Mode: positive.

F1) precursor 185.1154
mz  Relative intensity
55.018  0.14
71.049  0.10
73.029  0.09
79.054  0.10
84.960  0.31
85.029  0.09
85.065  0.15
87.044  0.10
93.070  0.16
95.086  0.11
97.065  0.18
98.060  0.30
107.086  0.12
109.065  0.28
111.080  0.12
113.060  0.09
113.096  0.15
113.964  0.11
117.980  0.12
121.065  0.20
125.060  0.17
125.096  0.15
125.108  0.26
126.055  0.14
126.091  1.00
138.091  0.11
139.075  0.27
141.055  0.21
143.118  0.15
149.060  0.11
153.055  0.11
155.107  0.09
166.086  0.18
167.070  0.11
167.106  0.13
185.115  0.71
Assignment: Small ions: 125.108 C7H13N2+, 107.086 C8H11+, 95.086 C7H11+, 93.070 C7H9+. RT 0.8 min.

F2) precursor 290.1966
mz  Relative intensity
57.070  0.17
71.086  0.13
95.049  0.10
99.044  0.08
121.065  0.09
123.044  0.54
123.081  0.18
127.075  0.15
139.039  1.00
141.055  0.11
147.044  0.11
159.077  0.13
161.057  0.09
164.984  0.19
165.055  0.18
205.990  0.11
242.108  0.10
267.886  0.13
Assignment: Tentative composition C14H28NO5+. This scan alone may not settle the call. RT 0.9 min.

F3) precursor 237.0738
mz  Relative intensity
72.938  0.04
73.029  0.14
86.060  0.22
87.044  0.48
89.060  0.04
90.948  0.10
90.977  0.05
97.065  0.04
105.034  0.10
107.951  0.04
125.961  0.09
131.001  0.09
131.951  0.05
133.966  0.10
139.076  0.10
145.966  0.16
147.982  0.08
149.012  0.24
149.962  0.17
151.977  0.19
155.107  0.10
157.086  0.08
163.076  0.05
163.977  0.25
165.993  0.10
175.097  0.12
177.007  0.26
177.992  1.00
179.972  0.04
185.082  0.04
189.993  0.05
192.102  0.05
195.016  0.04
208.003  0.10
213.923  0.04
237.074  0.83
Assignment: Tentative composition C10H14NaO5+. This scan alone may not settle the call. Some main peaks are unassigned, so the spectrum may be mixed. RT 0.9 min.

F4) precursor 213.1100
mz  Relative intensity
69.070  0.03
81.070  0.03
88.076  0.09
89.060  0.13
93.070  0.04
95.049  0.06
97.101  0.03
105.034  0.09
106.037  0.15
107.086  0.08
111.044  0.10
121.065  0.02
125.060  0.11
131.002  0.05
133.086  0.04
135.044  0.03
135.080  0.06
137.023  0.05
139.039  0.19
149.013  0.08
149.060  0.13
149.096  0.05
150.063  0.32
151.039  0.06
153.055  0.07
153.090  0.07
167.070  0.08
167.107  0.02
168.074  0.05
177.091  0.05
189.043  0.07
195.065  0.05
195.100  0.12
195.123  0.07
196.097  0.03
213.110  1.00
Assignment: Losses from the precursor: H2O to 195.100, C2H4O2 to 153.090. Tentative composition C9H18NaO4+. This spectrum alone may not be enough to confirm it. RT 0.9 min.

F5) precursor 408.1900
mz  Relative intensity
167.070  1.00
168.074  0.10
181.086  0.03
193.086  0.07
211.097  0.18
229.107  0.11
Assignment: [M+NH4]+ of C17H26O10; a weak lead is COc1cc(CC(O)CO)cc(OC)c1OC1OC(CO)C(O)C(O)C1O or something close to it. RT 0.9 min.
Possible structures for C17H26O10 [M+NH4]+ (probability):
53% COc1cc(CC(O)CO)cc(OC)c1OC1OC(CO)C(O)C(O)C1O
10% Todatriol glucoside, COc1cc(CC(O)COC2OC(CO)C(O)C(O)C2O)cc(O)c1OC
6% COc1cc(CC(O)COC2OC(CO)C(O)C(O)C2O)cc(OC)c1O
31% not listed

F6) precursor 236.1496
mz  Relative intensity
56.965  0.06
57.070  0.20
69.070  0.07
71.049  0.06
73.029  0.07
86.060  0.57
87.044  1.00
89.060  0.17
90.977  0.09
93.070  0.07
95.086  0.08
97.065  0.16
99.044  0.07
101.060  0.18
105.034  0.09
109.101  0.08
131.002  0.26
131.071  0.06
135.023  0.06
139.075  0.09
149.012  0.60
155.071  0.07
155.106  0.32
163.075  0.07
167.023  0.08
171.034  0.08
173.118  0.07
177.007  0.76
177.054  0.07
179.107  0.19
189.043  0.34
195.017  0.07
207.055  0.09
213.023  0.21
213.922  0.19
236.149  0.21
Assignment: Tentative composition C10H22NO5+. RT 0.9 min.

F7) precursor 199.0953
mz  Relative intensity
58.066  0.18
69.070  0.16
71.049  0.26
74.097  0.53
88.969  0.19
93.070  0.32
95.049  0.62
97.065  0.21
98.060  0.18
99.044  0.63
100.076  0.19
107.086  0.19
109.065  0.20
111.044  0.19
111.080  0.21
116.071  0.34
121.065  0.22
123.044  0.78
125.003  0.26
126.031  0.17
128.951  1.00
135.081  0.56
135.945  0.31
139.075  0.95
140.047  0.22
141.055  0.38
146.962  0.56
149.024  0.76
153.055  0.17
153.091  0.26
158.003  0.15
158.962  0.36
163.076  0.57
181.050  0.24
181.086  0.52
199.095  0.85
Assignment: Losses from the precursor: H2O to 181.086, CH2O2 to 153.091, C2H4O2 to 139.075, CH2O2 + H2O to 135.081. Small ions: 153.055 C8H9O3+, 107.086 C8H11+, 93.070 C7H9+, 69.070 C5H9+, 58.066 C3H8N+. RT 0.9 min.

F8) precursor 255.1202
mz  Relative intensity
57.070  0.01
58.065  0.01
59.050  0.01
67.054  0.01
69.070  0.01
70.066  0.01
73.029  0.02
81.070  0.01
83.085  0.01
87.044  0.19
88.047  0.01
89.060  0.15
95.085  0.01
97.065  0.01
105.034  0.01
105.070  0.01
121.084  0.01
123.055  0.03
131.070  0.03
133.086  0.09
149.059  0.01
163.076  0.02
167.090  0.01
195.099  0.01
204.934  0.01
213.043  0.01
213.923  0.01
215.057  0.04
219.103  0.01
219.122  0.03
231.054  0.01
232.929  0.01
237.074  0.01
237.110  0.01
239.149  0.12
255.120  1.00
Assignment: Ion C11H20NaO5+, likely [M+Na]+ of C11H20O5; structure open. This scan alone may not settle the call. RT 0.9 min.

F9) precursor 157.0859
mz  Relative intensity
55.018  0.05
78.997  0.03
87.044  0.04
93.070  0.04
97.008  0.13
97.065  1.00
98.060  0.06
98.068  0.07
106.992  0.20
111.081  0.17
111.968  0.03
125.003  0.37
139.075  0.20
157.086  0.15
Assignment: Losses from the precursor: H2O to 139.075, CH2O2 to 111.081, C2H4O2 to 97.065. Ion C8H13O3+, likely [M+H]+ of C8H12O3; structure open. RT 0.9 min.
Possible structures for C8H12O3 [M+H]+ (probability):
14% 6-(2-oxopropyl)oxan-2-one, CC(=O)CC1CCCC(=O)O1
8% 5-butanoyloxolan-2-one, CCCC(=O)C1CCC(=O)O1
4% 3-(3-oxobutyl)oxolan-2-one, CC(=O)CCC1CCOC1=O
74% not listed

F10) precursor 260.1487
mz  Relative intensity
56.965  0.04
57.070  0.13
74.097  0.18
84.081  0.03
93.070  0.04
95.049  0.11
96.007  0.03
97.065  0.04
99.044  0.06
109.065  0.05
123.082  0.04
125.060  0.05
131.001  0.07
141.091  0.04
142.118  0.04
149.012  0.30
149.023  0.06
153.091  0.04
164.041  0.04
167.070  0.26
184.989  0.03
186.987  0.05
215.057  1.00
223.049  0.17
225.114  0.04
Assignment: Losses from the precursor: C8H13NO5 to 57.070. Ion formula C12H22NO5+; adduct and structure open. This scan alone may not settle the call. Some main peaks are unassigned, so the spectrum may be mixed. RT 0.9 min.

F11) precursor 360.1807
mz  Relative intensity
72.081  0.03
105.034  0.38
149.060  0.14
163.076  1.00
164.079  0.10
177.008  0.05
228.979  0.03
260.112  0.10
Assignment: Tentatively Di(propylene glycol) dibenzoate, CC(COCC(C)OC(=O)c1ccccc1)OC(=O)c1ccccc1 (C20H22O5, [M+NH4]+). RT 0.9 min.
Possible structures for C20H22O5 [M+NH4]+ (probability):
61% Di(propylene glycol) dibenzoate, CC(COCC(C)OC(=O)c1ccccc1)OC(=O)c1ccccc1
14% 2-(2-benzoyloxypropoxy)propyl benzoate, CC(COC(=O)c1ccccc1)OCC(C)OC(=O)c1ccccc1
6% 2-(1-benzoyloxypropan-2-yloxy)propyl benzoate, CC(COC(=O)c1ccccc1)OC(C)COC(=O)c1ccccc1
4% 3-(3-benzoyloxypropoxy)propyl benzoate, O=C(OCCCOCCCOC(=O)c1ccccc1)c1ccccc1
15% not listed

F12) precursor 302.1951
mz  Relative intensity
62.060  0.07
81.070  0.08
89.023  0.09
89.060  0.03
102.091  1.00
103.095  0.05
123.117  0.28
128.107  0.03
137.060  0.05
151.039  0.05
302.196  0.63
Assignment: Tentatively CC1(C)CC(OC(=O)CCC(=O)O)CC(C)(C)N1CCO (C15H27NO5, [M+H]+). RT 0.9 min.
Possible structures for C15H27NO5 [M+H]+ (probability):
64% CC1(C)CC(OC(=O)CCC(=O)O)CC(C)(C)N1CCO
5% CC1(C)CC(O)CC(C)(C)N1CCOC(=O)CCC(=O)O
4% CCON1C(C)(C)CC(OC(=O)CCC(=O)O)CC1(C)C
3% CC(O)N1C(C)(C)CC(OC(=O)CCC(=O)O)CC1(C)C
24% not listed

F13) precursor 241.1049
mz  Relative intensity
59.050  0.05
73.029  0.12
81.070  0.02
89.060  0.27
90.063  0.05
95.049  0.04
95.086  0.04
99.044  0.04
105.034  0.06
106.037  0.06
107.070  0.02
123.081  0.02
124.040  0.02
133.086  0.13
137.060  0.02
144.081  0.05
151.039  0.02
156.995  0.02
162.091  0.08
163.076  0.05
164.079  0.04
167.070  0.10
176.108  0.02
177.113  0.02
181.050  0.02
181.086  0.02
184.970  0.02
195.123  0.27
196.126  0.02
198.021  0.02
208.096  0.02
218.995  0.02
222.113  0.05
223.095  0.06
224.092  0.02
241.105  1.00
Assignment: Losses from the precursor: H2O to 223.095. Ion C10H18NaO5+, likely [M+Na]+ of C10H18O5; structure open. This scan alone may not settle the call. RT 0.9 min.

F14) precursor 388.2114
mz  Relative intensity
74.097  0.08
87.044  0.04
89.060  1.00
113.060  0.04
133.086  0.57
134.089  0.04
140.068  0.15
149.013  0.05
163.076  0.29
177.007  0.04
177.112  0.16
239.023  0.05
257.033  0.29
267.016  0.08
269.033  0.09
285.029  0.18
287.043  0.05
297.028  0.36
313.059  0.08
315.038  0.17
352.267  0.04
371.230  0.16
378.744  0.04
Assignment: Tentative composition C22H30NO5+. This scan alone may not settle the call. RT 0.9 min.

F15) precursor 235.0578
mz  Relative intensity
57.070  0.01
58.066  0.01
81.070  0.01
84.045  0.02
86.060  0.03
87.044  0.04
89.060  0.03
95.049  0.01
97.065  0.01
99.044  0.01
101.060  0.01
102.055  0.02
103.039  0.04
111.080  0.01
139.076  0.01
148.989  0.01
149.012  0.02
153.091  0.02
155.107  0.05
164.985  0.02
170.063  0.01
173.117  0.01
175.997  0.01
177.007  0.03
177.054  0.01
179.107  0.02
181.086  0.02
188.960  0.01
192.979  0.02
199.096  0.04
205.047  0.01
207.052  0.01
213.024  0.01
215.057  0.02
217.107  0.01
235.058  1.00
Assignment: Losses from the precursor: CH2O to 205.047. Tentative composition C10H12NaO5+. Another ion of the same compound would help confirm this. RT 0.9 min.

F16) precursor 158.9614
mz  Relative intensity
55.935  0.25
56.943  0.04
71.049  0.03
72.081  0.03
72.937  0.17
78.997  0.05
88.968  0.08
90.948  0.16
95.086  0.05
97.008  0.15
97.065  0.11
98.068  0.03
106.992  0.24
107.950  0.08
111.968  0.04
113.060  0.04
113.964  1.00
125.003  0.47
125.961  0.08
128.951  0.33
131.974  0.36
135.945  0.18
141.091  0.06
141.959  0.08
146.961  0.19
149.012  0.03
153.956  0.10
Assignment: Likely inorganic or metal-containing ion. RT 1.0 min.

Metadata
Source: Homo sapiens
Mass spectrometer: Q Exactive
Run details: extract: ethanol-water (9:1); method: C18 reverse phase, positive ESI, Q Exactive; time: day 4; material: feces
